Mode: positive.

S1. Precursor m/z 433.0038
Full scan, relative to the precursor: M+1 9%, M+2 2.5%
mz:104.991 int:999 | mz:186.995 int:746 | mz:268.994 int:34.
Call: Likely salt cluster ion: C10H15O10Na6+. Retention 304 s.

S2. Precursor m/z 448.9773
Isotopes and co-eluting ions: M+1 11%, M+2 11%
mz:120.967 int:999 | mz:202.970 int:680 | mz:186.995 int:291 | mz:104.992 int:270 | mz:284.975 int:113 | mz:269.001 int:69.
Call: Reads as inorganic or metal-containing ion. Retention 304 s.

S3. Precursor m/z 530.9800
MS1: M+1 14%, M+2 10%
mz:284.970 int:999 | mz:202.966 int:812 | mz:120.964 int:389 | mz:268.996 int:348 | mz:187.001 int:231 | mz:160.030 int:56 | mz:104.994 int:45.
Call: Reads as inorganic or metal-containing ion. Retention 304 s.

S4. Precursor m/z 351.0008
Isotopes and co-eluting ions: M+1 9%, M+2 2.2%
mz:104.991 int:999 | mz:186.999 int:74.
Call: Likely salt cluster ion: C8H12O8Na5+. Retention 304 s.

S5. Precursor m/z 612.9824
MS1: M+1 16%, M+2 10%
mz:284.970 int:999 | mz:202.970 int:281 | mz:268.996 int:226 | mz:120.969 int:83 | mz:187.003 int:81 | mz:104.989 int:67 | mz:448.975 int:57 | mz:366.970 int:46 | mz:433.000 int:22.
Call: Reads as inorganic or metal-containing ion. Retention 304 s.

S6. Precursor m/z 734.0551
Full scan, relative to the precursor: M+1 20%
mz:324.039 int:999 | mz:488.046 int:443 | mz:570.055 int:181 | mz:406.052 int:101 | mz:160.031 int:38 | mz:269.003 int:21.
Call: Candidate ion formulas, none certain: C21H25N3O24P+ 0.08. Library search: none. Retention 304 s.

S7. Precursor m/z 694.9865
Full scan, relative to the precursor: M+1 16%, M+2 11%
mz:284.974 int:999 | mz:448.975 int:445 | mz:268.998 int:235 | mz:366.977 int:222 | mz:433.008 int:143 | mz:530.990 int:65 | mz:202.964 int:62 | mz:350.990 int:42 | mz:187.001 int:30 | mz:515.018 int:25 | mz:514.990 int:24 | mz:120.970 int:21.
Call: Reads as inorganic or metal-containing ion. Retention 305 s.

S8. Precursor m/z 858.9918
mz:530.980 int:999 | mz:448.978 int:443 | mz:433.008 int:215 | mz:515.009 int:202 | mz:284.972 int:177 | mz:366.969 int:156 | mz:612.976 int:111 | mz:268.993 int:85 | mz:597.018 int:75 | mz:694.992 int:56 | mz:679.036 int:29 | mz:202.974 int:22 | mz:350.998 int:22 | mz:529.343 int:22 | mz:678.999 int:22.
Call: Likely salt cluster ion: C18H30O22PNa10+. Retention 306 s.

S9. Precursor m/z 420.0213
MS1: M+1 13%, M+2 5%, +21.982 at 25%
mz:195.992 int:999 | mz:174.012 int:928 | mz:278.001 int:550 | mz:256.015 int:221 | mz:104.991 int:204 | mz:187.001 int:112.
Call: Candidate ion formulas, none certain: C20H10ClF3NO4+ 0.89. The first would be C20H9ClF3NO4 as [M+H]+. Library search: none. Retention 307 s.

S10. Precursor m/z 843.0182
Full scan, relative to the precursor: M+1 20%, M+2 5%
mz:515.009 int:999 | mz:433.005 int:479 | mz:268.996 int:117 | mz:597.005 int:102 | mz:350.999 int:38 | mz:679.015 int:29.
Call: Likely salt cluster ion: C20H30O20Na11+. Retention 307 s.

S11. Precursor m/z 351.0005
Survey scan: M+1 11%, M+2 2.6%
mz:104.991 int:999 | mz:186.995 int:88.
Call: Likely salt cluster ion: C8H12O8Na5+. Retention 309 s.

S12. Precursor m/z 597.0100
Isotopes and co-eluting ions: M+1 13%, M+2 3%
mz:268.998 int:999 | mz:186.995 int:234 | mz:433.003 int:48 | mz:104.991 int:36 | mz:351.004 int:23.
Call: Likely salt cluster ion: C14H21O14Na8+. Retention 310 s.

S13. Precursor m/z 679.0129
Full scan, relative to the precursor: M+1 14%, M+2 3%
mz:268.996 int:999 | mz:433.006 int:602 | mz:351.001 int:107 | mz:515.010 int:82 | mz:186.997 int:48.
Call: Likely salt cluster ion: C16H24O16Na9+. Retention 310 s.

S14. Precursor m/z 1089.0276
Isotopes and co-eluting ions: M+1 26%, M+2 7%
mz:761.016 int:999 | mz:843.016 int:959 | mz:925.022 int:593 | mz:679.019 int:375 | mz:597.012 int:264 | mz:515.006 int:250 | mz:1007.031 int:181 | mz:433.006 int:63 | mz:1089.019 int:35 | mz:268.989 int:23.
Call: Likely salt cluster ion: C26H39O26Na14+. Retention 310 s.

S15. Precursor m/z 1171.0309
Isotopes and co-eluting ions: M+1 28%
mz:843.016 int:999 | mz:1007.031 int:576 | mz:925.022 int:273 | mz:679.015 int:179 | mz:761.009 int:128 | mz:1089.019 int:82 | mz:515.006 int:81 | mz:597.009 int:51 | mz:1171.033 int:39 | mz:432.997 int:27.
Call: Likely salt cluster ion: C28H42O28Na15+. Retention 310 s.

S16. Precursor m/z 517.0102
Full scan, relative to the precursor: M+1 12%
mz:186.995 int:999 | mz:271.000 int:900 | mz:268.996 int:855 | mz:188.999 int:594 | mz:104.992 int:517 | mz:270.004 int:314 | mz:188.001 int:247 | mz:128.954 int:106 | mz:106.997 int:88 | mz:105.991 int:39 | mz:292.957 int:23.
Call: Candidate ion formulas, none certain: C10H19N2O18P2+ 0.10. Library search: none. Retention 310 s.

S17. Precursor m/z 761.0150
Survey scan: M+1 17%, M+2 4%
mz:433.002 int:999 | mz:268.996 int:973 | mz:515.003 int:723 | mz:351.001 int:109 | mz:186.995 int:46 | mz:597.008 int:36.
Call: Likely salt cluster ion: C18H27O18Na10+. Retention 310 s.

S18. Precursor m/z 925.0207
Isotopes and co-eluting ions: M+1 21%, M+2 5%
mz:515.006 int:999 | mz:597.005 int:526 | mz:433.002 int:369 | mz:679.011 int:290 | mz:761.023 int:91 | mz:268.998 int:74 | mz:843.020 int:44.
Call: Likely salt cluster ion: C22H33O22Na12+. Retention 310 s.

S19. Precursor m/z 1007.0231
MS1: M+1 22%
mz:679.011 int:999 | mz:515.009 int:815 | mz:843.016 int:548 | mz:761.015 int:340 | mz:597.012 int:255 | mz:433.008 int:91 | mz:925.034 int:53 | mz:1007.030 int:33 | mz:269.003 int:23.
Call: Likely salt cluster ion: C24H36O24Na13+. Retention 311 s.

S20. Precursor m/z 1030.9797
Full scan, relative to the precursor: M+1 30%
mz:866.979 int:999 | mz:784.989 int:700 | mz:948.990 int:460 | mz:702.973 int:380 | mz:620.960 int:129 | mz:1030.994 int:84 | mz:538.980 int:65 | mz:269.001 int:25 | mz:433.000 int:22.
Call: Likely salt cluster ion: C22H36O26Na12K+. Retention 313 s.

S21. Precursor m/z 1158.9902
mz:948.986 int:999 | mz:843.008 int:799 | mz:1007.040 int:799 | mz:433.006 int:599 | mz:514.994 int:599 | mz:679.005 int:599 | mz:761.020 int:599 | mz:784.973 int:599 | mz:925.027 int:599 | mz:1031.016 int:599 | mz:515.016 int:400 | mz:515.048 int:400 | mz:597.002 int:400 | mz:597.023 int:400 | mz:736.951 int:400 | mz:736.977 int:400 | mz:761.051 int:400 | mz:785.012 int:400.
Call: No formula scored well. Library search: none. The spectrum may be mixed. Retention 313 s.

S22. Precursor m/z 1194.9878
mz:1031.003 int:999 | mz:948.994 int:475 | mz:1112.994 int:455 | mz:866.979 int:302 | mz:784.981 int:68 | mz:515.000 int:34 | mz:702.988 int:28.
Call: Likely salt cluster ion: C26H42O30Na14K+. This scan alone may not settle the call. Retention 314 s.

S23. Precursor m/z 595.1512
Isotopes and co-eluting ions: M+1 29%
mz:104.984 int:999 [C3H5S2+] | mz:185.031 int:999 | mz:268.980 int:999 | mz:348.888 int:999 | mz:349.001 int:999 [C15H9O8S+] | mz:456.970 int:999.
Call: Best ion formula, uncertain: C25H31N4O9S2+. Retention 315 s.

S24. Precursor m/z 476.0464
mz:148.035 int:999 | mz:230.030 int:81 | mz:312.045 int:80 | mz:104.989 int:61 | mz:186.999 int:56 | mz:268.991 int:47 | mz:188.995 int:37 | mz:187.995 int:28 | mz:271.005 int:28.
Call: Candidate ion formulas, none certain: C12H20N3O13P2+ 0.46. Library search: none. Retention 317 s.

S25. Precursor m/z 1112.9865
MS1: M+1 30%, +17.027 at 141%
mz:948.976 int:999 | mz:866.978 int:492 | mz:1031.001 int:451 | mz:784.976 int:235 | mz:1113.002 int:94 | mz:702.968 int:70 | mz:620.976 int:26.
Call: Likely salt cluster ion: C24H39O28Na13K+. This scan alone may not settle the call. Retention 318 s.

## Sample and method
Organism or sample type: Homo sapiens
Mass spectrometer: ABI Sciex 6600 TripleTOF
Sample: strain: PLC/PRF/5 (PLC) hepatocellular carcinoma cell line; material: Cultured cells; genotype: wild type; chromatography: HILIC; ACQUITY UPLC BEH Amide (100 x 2.1mm,1.7um)
Data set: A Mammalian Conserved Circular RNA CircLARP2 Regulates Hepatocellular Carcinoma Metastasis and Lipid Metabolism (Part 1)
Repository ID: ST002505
